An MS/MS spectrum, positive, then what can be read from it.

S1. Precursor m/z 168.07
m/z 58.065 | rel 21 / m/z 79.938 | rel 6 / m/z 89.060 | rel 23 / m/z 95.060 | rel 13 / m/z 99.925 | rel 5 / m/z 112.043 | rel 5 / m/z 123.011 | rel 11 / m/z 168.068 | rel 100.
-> By mass alone: 95.060 C5H7N2+, 89.060 C4H9O2+, 58.065 C3H8N+. No confident formula. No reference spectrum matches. RT 18.7 min.

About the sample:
Species: Homo sapiens
Mass spectrometer: Q Exactive
Preparation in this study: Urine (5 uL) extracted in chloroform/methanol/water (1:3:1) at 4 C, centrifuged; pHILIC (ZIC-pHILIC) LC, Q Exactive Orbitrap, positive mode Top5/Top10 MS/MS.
Material: urine
Extract: chloroform/methanol/water (1:3:1)
Smoking: NonSmoker
Clinical group: resistant hypertension patients
Method: pHILIC, Q Exactive, positive mode MS/MS
Data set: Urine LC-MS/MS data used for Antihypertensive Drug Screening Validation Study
